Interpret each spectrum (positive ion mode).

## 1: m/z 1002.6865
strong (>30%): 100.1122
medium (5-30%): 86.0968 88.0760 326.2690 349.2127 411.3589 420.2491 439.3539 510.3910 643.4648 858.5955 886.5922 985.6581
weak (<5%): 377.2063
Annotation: Tentative composition C53H92N7O11+. This ion alone may not settle the call. Elutes at 505 s.
Peak assignments: m/z 86.0968 C5H12N+; m/z 88.0760 C4H10NO+; m/z 100.1122 C6H14N+; m/z 326.2690 C19H36NO3+; m/z 411.3589 C24H47N2O3+; m/z 420.2491 C22H34N3O5+; m/z 643.4648 C33H63N4O8+; m/z 858.5955 C47H80N5O9+; m/z 886.5922 C48H80N5O10+; m/z 985.6581 C53H89N6O11+

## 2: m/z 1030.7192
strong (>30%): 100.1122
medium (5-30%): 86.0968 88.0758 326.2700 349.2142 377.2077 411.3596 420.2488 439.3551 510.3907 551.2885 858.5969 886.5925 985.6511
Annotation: Fragments with one fitting formula: 100.1122 C6H14N+, 88.0758 C4H10NO+, 86.0968 C5H12N+. No formula scored well. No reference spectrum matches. Elutes at 505 s.

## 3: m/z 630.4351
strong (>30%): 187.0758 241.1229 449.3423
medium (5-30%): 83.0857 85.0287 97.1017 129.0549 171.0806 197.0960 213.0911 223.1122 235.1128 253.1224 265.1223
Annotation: Fragments with one fitting formula: 129.0549 C6H9O3+, 97.1017 C7H13+, 85.0287 C4H5O2+, 83.0857 C6H11+. Ranked ion formulas (unconfirmed): C37H60NO7+ (score 0.19, explains 94%). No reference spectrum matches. Elutes at 505 s.

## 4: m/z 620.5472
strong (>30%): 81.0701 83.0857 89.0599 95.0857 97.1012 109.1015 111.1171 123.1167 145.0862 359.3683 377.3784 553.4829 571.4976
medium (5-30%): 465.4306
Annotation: Fragments with one fitting formula: 145.0862 C7H13O3+, 123.1167 C9H15+, 111.1171 C8H15+, 109.1015 C8H13+, 97.1012 C7H13+, 95.0857 C7H11+, 89.0599 C4H9O2+, 83.0857 C6H11+, 81.0701 C6H9+. Often a marker: 89.0599 (polyethylene glycol unit); isomers are possible. Ranked ion formulas (unconfirmed): C35H74NO7+ (score 0.42, explains 79%). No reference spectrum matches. Elutes at 596 s.

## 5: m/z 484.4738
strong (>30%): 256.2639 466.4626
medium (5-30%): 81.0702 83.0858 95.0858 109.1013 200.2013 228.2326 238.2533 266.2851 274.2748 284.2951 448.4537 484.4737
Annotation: Likely the lipid Cer 30:0;O2 (C30H61NO3, [M+H]+). Elutes at 607 s.
Peak assignments: m/z 81.0702 C6H9+; m/z 83.0858 C6H11+; m/z 95.0858 C7H11+; m/z 109.1013 C8H13+; m/z 200.2013 C12H26NO+; m/z 228.2326 C14H30NO+; m/z 238.2533 C16H32N+; m/z 256.2639 C16H34NO+; m/z 266.2851 C18H36N+; m/z 274.2748 C16H36NO2+; m/z 284.2951 C18H38NO+; m/z 466.4626 C30H60NO2+; m/z 484.4737 C30H62NO3+ (precursor)

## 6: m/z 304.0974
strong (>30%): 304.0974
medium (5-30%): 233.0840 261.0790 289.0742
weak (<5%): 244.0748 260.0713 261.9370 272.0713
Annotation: Likely formula C19H13NO3 ([M+H]+, ion C19H14NO3+). Elutes at 640 s.
Peak assignments: m/z 233.0840 C16H11NO+•; m/z 260.0713 C17H10NO2+; m/z 261.0790 C17H11NO2+•; m/z 272.0713 C18H10NO2+; m/z 289.0742 C18H11NO3+•; m/z 304.0974 C19H14NO3+ (precursor)
Ranked candidates for C19H13NO3 [M+H]+: 8-(1H-indol-3-yl)-2-methoxynaphthalene-1,4-dione, COC1=CC(=O)c2cccc(-c3c[nH]c4ccccc34)c2C1=O: 30%; other: 70%

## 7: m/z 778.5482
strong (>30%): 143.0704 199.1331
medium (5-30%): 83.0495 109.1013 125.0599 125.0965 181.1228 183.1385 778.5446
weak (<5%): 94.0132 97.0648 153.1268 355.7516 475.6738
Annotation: Tentative composition C44H76NO10+. Elutes at 739 s.
Peak assignments: m/z 83.0495 C5H7O+; m/z 97.0648 C6H9O+; m/z 109.1013 C8H13+; m/z 125.0599 C7H9O2+; m/z 125.0965 C8H13O+; m/z 143.0704 C7H11O3+; m/z 181.1228 C11H17O2+; m/z 183.1385 C11H19O2+; m/z 199.1331 C11H19O3+; m/z 778.5446 C44H76NO10+ (precursor)

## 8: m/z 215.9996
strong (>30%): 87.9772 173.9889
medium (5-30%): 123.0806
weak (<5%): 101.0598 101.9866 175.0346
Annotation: Neutral losses: C2H2O to 173.9889. No formula scored well. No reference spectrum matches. Elutes at 811 s.

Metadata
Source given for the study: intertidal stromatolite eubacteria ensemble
MS platform: Q Exactive
Preparation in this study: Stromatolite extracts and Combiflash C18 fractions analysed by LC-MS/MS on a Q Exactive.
Sample metadata: setting: intertidal pool
Data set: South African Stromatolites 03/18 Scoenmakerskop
